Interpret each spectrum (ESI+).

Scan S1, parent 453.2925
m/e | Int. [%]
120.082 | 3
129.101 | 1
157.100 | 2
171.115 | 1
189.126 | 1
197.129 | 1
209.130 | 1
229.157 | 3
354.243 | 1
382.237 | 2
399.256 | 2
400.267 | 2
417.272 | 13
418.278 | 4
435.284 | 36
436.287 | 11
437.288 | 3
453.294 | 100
Losses from the precursor: H2O to 435.284, 2 H2O to 417.272. Retention time: 202 s.

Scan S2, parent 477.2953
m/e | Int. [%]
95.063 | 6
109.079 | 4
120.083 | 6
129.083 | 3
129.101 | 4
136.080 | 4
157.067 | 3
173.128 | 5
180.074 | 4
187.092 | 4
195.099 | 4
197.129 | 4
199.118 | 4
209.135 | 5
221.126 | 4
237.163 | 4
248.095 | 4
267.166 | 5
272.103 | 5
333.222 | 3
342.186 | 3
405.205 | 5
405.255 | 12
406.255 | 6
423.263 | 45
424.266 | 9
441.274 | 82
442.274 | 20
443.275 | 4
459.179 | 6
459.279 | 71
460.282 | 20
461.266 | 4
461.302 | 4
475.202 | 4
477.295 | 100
Losses from the precursor: 2 H2O to 441.274, 3 H2O to 423.263. Retention time: 207 s.

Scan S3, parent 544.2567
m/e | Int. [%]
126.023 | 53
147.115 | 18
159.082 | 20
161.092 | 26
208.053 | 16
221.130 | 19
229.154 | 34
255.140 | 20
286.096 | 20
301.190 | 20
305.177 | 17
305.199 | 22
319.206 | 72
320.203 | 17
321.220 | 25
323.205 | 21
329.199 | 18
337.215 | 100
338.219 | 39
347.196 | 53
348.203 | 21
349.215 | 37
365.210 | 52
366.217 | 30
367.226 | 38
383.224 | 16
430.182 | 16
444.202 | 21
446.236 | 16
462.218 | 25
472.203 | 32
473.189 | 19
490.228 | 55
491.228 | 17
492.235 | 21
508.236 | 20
Best ion formula, uncertain: C26H42NO9S+. Retention time: 209 s.
Peak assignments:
- 508.236 = C26H38NO7S+ (loss of 2 H2O)
- 491.228 = C23H39O9S+ (loss of C3H3N)
- 490.228 = C26H36NO6S+ (loss of 3 H2O)
- 472.203 = C22H34NO8S+ (loss of C4H8O)
- 462.218 = C21H36NO8S+ (loss of C5H6O)
- 430.182 = C23H28NO7+
- 347.196 = C24H27O2+
- 337.215 = C23H29O2+
- 286.096 = C9H20NO7S+
- 221.130 = C17H17+
- 159.082 = C11H11O+
- 147.115 = C11H15+
- 126.023 = C2H8NO3S+

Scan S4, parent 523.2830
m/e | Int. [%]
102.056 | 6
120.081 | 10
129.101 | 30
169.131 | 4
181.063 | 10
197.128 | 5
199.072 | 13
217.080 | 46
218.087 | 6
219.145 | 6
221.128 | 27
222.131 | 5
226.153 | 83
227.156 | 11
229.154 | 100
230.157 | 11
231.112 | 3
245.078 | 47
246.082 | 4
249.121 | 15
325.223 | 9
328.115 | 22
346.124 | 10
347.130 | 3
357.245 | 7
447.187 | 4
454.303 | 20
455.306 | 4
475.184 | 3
By mass alone: 102.056 C4H8NO2+. Candidate ion formulas, none certain: C27H43N2O6S+ (95% of fragment height). Retention time: 212 s.

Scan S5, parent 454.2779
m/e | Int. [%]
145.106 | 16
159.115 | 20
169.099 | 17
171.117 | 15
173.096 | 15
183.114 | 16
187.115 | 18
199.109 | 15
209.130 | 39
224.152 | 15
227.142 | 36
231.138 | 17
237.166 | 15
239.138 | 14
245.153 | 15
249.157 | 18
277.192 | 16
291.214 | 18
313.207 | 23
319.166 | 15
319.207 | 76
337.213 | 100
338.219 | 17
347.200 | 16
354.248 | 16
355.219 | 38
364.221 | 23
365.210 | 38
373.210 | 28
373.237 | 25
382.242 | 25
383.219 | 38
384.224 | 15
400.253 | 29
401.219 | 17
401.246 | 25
Best ion formula, uncertain: C24H40NO7+. Retention time: 214 s.
Peak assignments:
- 383.219 = C24H31O4+ (loss of H9NO3)
- 373.237 = C23H33O4+ (loss of CH7NO3)
- 365.210 = C24H29O3+ (loss of H11NO4)
- 354.248 = C16H36NO7+
- 337.213 = C23H29O2+
- 319.207 = C23H27O+
- 291.214 = C15H31O5+
- 277.192 = C21H25+
- 245.153 = C16H21O2+
- 237.166 = C18H21+
- 231.138 = C15H19O2+
- 227.142 = C16H19O+
- 209.130 = C16H17+
- 173.096 = C12H13O+
- 171.117 = C13H15+
- 169.099 = C13H13+
- 159.115 = C12H15+

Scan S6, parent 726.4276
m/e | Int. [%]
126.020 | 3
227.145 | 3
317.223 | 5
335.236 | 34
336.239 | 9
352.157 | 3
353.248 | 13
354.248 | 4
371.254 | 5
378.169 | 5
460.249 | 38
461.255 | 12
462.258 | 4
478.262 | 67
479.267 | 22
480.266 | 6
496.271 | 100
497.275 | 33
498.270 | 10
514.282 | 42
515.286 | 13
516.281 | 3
Candidate ion formulas, none certain: C38H65NO10P+ (100% of fragment height). Retention time: 235 s.

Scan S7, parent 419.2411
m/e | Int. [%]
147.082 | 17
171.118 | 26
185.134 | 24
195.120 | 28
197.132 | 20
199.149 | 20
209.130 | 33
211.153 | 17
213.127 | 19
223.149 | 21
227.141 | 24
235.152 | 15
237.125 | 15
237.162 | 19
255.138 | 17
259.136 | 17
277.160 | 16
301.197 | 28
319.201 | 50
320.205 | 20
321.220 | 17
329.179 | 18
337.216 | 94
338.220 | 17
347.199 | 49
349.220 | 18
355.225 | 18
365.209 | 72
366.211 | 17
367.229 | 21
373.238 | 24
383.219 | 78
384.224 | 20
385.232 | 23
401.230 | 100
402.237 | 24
Likely formula C24H34O6 ([M+H]+, ion C24H35O6+). Likely class: Steroids and steroid derivatives. Retention time: 237 s.
Peak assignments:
- 401.230 = C24H33O5+ (loss of H2O)
- 383.219 = C24H31O4+ (loss of 2 H2O)
- 373.238 = C23H33O4+ (loss of CH2O2)
- 365.209 = C24H29O3+ (loss of 3 H2O)
- 355.225 = C23H31O3+ (loss of CH2O2 + H2O)
- 347.199 = C24H27O2+ (loss of H8O4)
- 337.216 = C23H29O2+ (loss of CH6O4)
- 321.220 = C23H29O+ (loss of CH6O5)
- 301.197 = C23H25+
- 255.138 = C17H19O2+
- 237.162 = C18H21+
- 235.152 = C11H23O5+
- 227.141 = C16H19O+
- 223.149 = C17H19+
- 213.127 = C15H17O+
- 209.130 = C16H17+
- 199.149 = C15H19+
- 197.132 = C15H17+
- 195.120 = C8H19O5+
- 185.134 = C14H17+
- 171.118 = C13H15+
- 147.082 = C10H11O+

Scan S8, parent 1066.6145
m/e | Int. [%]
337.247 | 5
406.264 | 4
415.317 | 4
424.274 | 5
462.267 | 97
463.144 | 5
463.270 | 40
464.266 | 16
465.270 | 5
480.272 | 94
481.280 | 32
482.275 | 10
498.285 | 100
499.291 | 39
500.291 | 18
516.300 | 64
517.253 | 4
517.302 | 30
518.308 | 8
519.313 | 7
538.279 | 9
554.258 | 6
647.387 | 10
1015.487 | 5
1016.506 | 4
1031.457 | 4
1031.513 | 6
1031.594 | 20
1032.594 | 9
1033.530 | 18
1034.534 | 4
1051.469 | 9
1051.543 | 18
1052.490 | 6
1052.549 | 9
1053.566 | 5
Best ion formula, uncertain: C54H97O16S2+. The selected precursor is its M+1 isotope peak. Retention time: 252 s.

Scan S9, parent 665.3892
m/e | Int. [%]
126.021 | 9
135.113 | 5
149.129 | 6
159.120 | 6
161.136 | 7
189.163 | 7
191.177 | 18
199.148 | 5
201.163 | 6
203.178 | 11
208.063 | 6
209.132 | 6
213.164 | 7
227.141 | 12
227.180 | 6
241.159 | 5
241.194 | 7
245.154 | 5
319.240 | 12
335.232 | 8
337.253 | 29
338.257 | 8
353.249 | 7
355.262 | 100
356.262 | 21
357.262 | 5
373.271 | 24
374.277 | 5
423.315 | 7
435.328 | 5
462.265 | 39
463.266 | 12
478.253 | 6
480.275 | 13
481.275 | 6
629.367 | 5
Best ion formula, uncertain: C36H57O11+. Retention time: 261 s.
Peak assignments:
- 629.367 = C36H53O9+ (loss of 2 H2O)
- 481.275 = C26H41O8+
- 373.271 = C24H37O3+
- 357.262 = C20H37O5+
- 355.262 = C24H35O2+
- 337.253 = C24H33O+
- 335.232 = C24H31O+
- 319.240 = C24H31+
- 245.154 = C16H21O2+
- 241.194 = C18H25+
- 241.159 = C17H21O+
- 227.180 = C17H23+
- 227.141 = C16H19O+
- 213.164 = C16H21+
- 209.132 = C16H17+
- 203.178 = C15H23+
- 201.163 = C15H21+
- 199.148 = C15H19+
- 189.163 = C14H21+

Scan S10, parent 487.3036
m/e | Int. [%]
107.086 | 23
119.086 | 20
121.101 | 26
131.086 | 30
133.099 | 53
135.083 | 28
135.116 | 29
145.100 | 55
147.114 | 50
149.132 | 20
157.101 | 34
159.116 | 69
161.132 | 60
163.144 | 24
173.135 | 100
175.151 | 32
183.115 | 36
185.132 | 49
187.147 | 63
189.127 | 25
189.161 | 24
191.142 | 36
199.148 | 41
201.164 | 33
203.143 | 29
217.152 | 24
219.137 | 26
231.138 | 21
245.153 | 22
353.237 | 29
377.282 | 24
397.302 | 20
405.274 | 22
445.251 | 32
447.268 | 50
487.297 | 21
Composition C29H43O6+; not identified further. Retention time: 270 s.
Peak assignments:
- 405.274 = C28H37O2+ (loss of CH6O4)
- 377.282 = C27H37O+
- 245.153 = C16H21O2+
- 231.138 = C15H19O2+
- 219.137 = C14H19O2+
- 203.143 = C14H19O+
- 201.164 = C15H21+
- 199.148 = C15H19+
- 191.142 = C13H19O+
- 189.161 = C14H21+
- 189.127 = C13H17O+
- 187.147 = C14H19+
- 185.132 = C14H17+
- 183.115 = C14H15+
- 161.132 = C12H17+
- 159.116 = C12H15+
- 157.101 = C12H13+
- 149.132 = C11H17+
- 145.100 = C11H13+
- 135.116 = C10H15+
- 133.099 = C10H13+
- 131.086 = C10H11+
- 121.101 = C9H13+
- 119.086 = C9H11+
- 107.086 = C8H11+

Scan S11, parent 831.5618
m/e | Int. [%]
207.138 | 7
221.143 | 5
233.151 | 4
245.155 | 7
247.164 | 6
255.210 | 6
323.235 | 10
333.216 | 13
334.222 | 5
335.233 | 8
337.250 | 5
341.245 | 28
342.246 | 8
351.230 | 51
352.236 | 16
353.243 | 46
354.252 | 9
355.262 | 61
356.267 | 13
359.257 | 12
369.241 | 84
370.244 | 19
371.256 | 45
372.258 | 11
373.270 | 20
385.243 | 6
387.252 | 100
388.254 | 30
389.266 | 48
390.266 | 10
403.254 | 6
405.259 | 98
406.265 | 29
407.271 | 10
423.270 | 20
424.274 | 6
Best ion formula, uncertain: C48H79O11+. Retention time: 272 s.
Peak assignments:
- 389.266 = C24H37O4+
- 387.252 = C24H35O4+
- 385.243 = C17H37O9+
- 373.270 = C24H37O3+
- 371.256 = C24H35O3+
- 369.241 = C24H33O3+
- 359.257 = C23H35O3+
- 355.262 = C24H35O2+
- 353.243 = C24H33O2+
- 351.230 = C24H31O2+
- 341.245 = C23H33O2+
- 337.250 = C24H33O+
- 335.233 = C24H31O+
- 323.235 = C23H31O+
- 255.210 = C19H27+
- 245.155 = C16H21O2+
- 233.151 = C15H21O2+
- 207.138 = C13H19O2+

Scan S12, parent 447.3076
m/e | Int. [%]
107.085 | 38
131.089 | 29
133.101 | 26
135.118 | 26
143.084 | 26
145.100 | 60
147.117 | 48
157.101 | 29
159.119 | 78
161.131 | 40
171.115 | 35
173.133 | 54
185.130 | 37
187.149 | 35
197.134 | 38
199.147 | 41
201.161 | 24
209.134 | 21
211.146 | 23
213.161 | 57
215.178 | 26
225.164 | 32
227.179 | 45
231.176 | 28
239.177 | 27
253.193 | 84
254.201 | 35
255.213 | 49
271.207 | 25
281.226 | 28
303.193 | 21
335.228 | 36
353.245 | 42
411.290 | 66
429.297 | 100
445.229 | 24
Best ion formula, uncertain: C27H43O5+. Likely class: Steroids and steroid derivatives. Retention time: 289 s.
Peak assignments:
- 429.297 = C27H41O4+ (loss of H2O)
- 411.290 = C27H39O3+ (loss of 2 H2O)
- 353.245 = C24H33O2+ (loss of C3H10O3)
- 303.193 = C19H27O3+
- 281.226 = C21H29+
- 271.207 = C19H27O+
- 255.213 = C19H27+
- 253.193 = C19H25+
- 239.177 = C18H23+
- 231.176 = C16H23O+
- 227.179 = C17H23+
- 225.164 = C17H21+
- 215.178 = C16H23+
- 211.146 = C16H19+
- 209.134 = C16H17+
- 199.147 = C15H19+
- 197.134 = C15H17+
- 187.149 = C14H19+
- 185.130 = C14H17+
- 173.133 = C13H17+
- 171.115 = C13H15+
- 161.131 = C12H17+
- 157.101 = C12H13+
- 147.117 = C11H15+
- 145.100 = C11H13+
- 143.084 = C11H11+
- 135.118 = C10H15+
- 133.101 = C10H13+
- 107.085 = C8H11+

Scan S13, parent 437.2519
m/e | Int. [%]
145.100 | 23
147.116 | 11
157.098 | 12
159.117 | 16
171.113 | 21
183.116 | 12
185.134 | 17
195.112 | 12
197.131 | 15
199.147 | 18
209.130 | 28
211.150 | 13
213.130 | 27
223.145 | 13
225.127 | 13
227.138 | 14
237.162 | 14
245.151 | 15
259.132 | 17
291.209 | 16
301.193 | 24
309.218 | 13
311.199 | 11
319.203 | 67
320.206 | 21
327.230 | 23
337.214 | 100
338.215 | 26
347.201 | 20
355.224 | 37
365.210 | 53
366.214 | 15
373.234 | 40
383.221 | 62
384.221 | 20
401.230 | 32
Best ion formula, uncertain: C24H37O7+. Retention time: 290 s.
Peak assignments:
- 401.230 = C24H33O5+ (loss of 2 H2O)
- 383.221 = C24H31O4+ (loss of 3 H2O)
- 373.234 = C23H33O4+ (loss of CH2O2 + H2O)
- 365.210 = C24H29O3+ (loss of H8O4)
- 355.224 = C23H31O3+ (loss of CH6O4)
- 347.201 = C24H27O2+ (loss of H10O5)
- 337.214 = C23H29O2+
- 327.230 = C22H31O2+
- 319.203 = C23H27O+
- 311.199 = C21H27O2+
- 309.218 = C22H29O+
- 301.193 = C23H25+
- 291.209 = C22H27+
- 259.132 = C16H19O3+
- 245.151 = C16H21O2+
- 237.162 = C18H21+
- 225.127 = C16H17O+
- 211.150 = C16H19+
- 209.130 = C16H17+
- 199.147 = C15H19+
- 197.131 = C15H17+
- 185.134 = C14H17+
- 183.116 = C14H15+
- 159.117 = C12H15+
- 147.116 = C11H15+
- 145.100 = C11H13+

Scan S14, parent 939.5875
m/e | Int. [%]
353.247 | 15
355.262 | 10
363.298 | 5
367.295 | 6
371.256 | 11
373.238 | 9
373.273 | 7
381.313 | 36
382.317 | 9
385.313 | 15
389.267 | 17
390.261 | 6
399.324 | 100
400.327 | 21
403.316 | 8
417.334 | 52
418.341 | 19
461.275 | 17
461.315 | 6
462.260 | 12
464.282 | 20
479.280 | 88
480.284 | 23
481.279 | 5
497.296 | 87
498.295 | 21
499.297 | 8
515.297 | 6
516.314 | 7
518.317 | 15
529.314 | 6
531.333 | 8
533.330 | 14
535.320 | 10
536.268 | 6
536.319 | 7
Best ion formula, uncertain: C50H87N2O10S2+. This ion alone may not settle the call. Retention time: 293 s.
Peak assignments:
- 462.260 = C29H36NO4+
- 390.261 = C23H36NO4+

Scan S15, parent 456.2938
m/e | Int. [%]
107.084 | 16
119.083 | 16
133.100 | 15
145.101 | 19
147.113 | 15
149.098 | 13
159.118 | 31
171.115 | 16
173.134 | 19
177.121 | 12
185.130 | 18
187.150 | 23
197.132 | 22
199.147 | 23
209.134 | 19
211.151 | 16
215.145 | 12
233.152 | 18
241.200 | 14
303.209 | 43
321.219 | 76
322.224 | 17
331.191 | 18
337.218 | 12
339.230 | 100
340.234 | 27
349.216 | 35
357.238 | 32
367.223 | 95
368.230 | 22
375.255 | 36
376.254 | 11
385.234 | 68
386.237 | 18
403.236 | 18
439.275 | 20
Best ion formula, uncertain: C24H42NO7+. Likely class: Steroids and steroid derivatives. Retention time: 307 s.
Ranked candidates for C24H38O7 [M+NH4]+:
- CC(CCC(=O)O)C1CCC2C3C(CC(=O)C12C)C1(C)CCC(O)(O)CC1CC3(O)O (13%)
- CC(CCC(=O)O)C1CCC2C3C(O)C(=O)C4CC(O)(O)CCC4(C)C3CC(O)C12C (8%)
- not listed (79%)
Peak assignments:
- 385.234 = C24H33O4+ (loss of H9NO3)
- 375.255 = C23H35O4+ (loss of CH7NO3)
- 367.223 = C24H31O3+ (loss of H11NO4)
- 357.238 = C23H33O3+ (loss of CH9NO4)
- 339.230 = C23H31O2+
- 321.219 = C23H29O+
- 233.152 = C15H21O2+
- 215.145 = C15H19O+
- 209.134 = C16H17+
- 199.147 = C15H19+
- 197.132 = C15H17+
- 187.150 = C14H19+
- 185.130 = C14H17+
- 173.134 = C13H17+
- 171.115 = C13H15+
- 159.118 = C12H15+
- 145.101 = C11H13+
- 133.100 = C10H13+
- 119.083 = C9H11+
- 107.084 = C8H11+

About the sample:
Source given for the study: animalia
Mass spectrometer: maXis
Preparation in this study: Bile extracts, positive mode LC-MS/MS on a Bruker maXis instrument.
Material: bile
Method: positive mode LC-MS/MS, maXis
Dataset: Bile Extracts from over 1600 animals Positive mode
Keywords: Bile Acids, Animals, Bile Salts
